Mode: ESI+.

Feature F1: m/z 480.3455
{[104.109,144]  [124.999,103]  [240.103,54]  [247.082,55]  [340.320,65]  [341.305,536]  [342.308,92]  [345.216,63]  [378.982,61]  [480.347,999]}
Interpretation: A weak lead: LPC O-16:1, C24H50NO6P, [M+H]+. (p = 0.56). Retention time: 6.4 min.
Peak assignments: 480.347 C24H51NO6P+ precursor | 341.305 C21H41O3+ | 340.320 C21H42NO2+ | 124.999 C2H6O4P+

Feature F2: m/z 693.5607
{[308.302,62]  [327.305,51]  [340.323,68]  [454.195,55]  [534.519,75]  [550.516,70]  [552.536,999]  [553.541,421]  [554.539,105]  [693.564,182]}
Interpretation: Likely the lipid PE-Cer 35:0;O3 (C37H77N2O7P, [M+H]+). (p = 0.86). Retention time: 6.5 min.
Peak assignments: 552.536 C35H70NO3+ | 550.516 C35H68NO3+ | 340.323 C21H42NO2+ | 327.305 C24H39+

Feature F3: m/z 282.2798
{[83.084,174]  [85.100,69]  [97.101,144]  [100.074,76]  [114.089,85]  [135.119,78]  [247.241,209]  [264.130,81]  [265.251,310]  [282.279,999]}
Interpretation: Likely the lipid FA 18:1 amide (C18H35NO, [M+H]+). Retention time: 7.1 min.

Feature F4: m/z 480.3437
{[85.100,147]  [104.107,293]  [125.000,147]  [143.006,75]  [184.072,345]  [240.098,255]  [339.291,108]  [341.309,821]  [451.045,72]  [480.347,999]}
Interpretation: Ion formula C24H51NO6P+; adduct and structure open. Retention time: 6.4 min.

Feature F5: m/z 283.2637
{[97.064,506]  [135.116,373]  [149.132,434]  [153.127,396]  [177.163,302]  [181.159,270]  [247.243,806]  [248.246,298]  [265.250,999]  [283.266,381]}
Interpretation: Ion formula C18H35O2+; adduct and structure open. (p = 1.00). Retention time: 6.3 min.
Peak assignments: 283.266 C18H35O2+ precursor | 247.243 C18H31+ | 181.159 C12H21O+ | 153.127 C10H17O+ | 149.132 C11H17+ | 135.116 C10H15+ | 97.064 C6H9O+

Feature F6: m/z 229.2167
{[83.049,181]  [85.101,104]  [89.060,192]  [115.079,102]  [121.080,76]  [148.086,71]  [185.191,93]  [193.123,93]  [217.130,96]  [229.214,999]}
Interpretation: By mass alone: 89.060 C4H9O2+, 85.101 C6H13+. Possible markers: 89.060 (polyethylene glycol unit). Formula candidates: C14H29O2+ (51% of fragment height). Retention time: 6.8 min.

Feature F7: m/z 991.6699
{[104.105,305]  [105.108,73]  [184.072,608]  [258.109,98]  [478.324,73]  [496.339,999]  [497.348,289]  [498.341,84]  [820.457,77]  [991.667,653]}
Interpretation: Ion formula C48H101N2O14P2+; adduct and structure open. This scan alone may not settle the call. (p = 0.95). Retention time: 6.2 min.
Peak assignments: 991.667 C48H101N2O14P2+ precursor | 258.109 C8H21NO6P+

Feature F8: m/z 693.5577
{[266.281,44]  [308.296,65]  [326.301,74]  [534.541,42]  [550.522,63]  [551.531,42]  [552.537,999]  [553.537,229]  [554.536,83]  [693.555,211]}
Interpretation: Reads as inorganic or metal-containing ion. (p = 0.80). Retention time: 6.4 min.

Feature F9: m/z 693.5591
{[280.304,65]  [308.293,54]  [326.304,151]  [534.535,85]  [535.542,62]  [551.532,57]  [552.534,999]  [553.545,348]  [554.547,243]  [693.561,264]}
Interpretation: Ion C37H78N2O7P+, likely [M+H]+ of C37H77N2O7P; structure open. This scan alone may not settle the call. (p = 0.80). Retention time: 6.5 min.
Peak assignments: 693.561 C37H78N2O7P+ precursor | 552.534 C35H70NO3+ | 535.542 C36H71O2+ | 326.304 C20H40NO2+ | 308.293 C20H38NO+

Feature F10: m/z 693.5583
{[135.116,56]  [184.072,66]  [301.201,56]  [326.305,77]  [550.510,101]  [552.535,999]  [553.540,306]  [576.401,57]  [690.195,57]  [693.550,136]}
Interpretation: Tentative composition C37H78N2O7P+. This scan alone may not settle the call. (p = 0.64). Retention time: 6.2 min.
Peak assignments: 693.550 C37H78N2O7P+ precursor | 552.535 C35H70NO3+ | 326.305 C20H40NO2+ | 135.116 C10H15+

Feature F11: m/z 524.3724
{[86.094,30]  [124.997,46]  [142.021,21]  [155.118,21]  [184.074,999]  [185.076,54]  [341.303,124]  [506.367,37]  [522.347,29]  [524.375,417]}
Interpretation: Ion formula C26H55NO7P+; adduct and structure open. This scan alone may not settle the call. (p = 0.93). Retention time: 6.8 min.
Peak assignments: 524.375 C26H55NO7P+ precursor | 341.303 C21H41O3+ | 184.074 C5H15NO4P+

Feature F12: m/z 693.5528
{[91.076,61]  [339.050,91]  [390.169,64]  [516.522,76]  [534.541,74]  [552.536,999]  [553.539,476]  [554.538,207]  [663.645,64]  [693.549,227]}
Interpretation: Precursor loses C2H8NO4P to 552.536. By mass alone: 91.076 C4H11O2+. Retention time: 6.2 min.

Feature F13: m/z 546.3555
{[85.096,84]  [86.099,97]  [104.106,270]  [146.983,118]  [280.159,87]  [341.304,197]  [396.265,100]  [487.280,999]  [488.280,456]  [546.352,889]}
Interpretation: A weak lead: LPC 18:0, C26H54NO7P, [M+Na]+. (p = 0.56). Retention time: 7.0 min.
Peak assignments: 546.352 C26H54NNaO7P+ precursor | 487.280 C23H45NaO7P+ | 396.265 C20H40NNaO3P+ | 341.304 C21H41O3+ | 146.983 C4H4O4P+ | 104.106 C5H14NO+

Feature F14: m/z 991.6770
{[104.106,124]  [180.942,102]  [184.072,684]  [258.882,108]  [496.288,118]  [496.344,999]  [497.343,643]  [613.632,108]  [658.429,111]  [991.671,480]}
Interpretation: Ion formula C48H101N2O14P2+; adduct and structure open. This scan alone may not settle the call. (p = 0.95). Retention time: 6.2 min.
Peak assignments: 991.671 C48H101N2O14P2+ precursor | 658.429 C31H65NO11P+ | 613.632 C43H81O+ | 184.072 C5H15NO4P+ | 104.106 C5H14NO+

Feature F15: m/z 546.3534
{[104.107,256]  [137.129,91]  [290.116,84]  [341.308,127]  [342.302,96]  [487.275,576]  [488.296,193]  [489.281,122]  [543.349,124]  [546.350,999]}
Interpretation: Ion formula C26H54NNaO7P+; adduct and structure open. Retention time: 7.0 min.

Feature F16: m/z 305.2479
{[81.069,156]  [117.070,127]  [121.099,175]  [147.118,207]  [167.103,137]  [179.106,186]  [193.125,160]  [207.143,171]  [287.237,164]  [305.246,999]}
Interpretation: Ion formula C20H33O2+; adduct and structure open. Retention time: 7.1 min.

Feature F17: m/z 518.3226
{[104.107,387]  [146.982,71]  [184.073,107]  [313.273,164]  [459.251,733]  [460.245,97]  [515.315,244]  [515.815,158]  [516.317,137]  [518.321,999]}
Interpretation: A weak lead: LPC 16:0, C24H50NO7P, [M+Na]+. (p = 0.66). Retention time: 6.1 min.
Peak assignments: 460.245 C20H40NNaO7P+ | 459.251 C21H41NaO7P+ | 313.273 C19H37O3+ | 146.982 C2H5NaO4P+ | 104.107 C5H14NO+

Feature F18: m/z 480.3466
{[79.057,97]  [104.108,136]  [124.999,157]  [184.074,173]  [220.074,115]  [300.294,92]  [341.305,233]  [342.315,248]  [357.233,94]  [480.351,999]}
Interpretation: By mass alone: 104.108 C5H14NO+. Possible markers: 104.108 (choline). Formula candidates: C24H51NO6P+ (60% of fragment height). Retention time: 6.4 min.

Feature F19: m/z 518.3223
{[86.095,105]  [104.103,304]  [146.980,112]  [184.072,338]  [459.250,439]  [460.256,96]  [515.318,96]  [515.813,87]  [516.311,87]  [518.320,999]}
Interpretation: Likely the lipid LPC 16:0 (C24H50NO7P, [M+Na]+). Retention time: 6.1 min.

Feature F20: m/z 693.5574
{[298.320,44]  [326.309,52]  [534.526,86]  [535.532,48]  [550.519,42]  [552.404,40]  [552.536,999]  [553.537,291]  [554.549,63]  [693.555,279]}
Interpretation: Likely the lipid PE-Cer 35:0;O3 (C37H77N2O7P, [M+H]+). (p = 0.88). Retention time: 6.9 min.
Peak assignments: 554.549 C35H72NO3+ | 552.536 C35H70NO3+ | 552.404 C28H59NO7P+ | 550.519 C35H68NO3+ | 534.526 C35H68NO2+

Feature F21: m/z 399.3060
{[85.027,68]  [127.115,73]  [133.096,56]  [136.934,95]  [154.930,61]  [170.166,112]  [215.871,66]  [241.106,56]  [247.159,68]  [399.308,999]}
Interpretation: Tentative composition C21H44NaO5+. This ion alone may not settle the call. Retention time: 6.6 min.

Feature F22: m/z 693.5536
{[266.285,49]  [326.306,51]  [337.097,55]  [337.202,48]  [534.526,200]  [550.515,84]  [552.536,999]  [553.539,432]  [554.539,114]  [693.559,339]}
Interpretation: Likely the lipid PE-Cer 35:0;O3 (C37H77N2O7P, [M+H]+). (p = 0.86). Retention time: 6.7 min.
Peak assignments: 693.559 C37H78N2O7P+ precursor | 552.536 C35H70NO3+ | 534.526 C35H68NO2+ | 326.306 C20H40NO2+ | 266.285 C18H36N+

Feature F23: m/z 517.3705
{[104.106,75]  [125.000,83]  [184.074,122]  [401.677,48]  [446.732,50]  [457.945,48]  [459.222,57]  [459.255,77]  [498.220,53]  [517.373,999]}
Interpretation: By mass alone: 104.106 C5H14NO+. Possible markers: 104.106 (choline). Retention time: 6.4 min.

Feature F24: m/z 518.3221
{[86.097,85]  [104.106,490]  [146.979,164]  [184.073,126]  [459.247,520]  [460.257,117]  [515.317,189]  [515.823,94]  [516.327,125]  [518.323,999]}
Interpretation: Likely the lipid LPC 16:0 (C24H50NO7P, [M+Na]+). (p = 0.80). Retention time: 6.1 min.
Peak assignments: 518.323 C24H50NNaO7P+ precursor | 459.247 C21H41NaO7P+ | 104.106 C5H14NO+ | 86.097 C5H12N+

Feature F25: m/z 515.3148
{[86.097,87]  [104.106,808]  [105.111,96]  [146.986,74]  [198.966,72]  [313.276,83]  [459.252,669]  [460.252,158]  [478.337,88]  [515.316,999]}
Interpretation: Precursor loses C4H8 to 459.252. By mass alone: 104.106 C5H14NO+, 86.097 C5H12N+. Possible markers: 104.106 (choline). Formula candidates: C26H47N2O6S+ (63% of fragment height). Retention time: 6.2 min.

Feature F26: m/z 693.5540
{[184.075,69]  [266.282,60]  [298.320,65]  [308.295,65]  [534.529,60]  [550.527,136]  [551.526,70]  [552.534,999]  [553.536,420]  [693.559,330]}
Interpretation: Reads as inorganic or metal-containing ion. (p = 0.80). Retention time: 6.6 min.

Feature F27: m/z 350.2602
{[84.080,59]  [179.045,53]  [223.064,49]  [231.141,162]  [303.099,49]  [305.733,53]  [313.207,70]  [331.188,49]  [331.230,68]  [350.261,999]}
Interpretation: By mass alone: 84.080 C5H10N+. Possible markers: 84.080 (lysine or pipecolate immonium). Retention time: 7.1 min.

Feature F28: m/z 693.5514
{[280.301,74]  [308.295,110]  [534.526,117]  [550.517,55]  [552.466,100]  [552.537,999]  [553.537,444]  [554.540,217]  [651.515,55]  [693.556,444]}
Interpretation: Likely the lipid PE-Cer 35:0;O3 (C37H77N2O7P, [M+H]+). (p = 0.87). Retention time: 6.6 min.
Peak assignments: 693.556 C37H78N2O7P+ precursor | 552.537 C35H70NO3+ | 550.517 C35H68NO3+ | 534.526 C35H68NO2+ | 308.295 C20H38NO+ | 280.301 C19H38N+

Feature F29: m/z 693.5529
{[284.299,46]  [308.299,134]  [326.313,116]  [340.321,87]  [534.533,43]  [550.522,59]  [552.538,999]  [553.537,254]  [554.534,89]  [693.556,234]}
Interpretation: Likely the lipid PE-Cer 35:0;O3 (C37H77N2O7P, [M+H]+). (p = 0.87). Retention time: 6.6 min.
Peak assignments: 693.556 C37H78N2O7P+ precursor | 552.538 C35H70NO3+ | 550.522 C35H68NO3+ | 340.321 C21H42NO2+

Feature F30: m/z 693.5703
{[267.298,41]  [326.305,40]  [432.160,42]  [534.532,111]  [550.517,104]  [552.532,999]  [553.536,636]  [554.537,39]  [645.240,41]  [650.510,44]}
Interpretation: Formula candidates: C41H78N2O4P+ (72% of fragment height). Retention time: 6.7 min.

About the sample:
Sample origin: Homo sapiens
Instrument: impact
Sample metadata: method: C18 reverse phase, ESI positive, Maxis Impact HD; extract: ethanol-water (9:1); clinical group: healthy; time: day 2; material: feces
Title: Malawi Legume Study
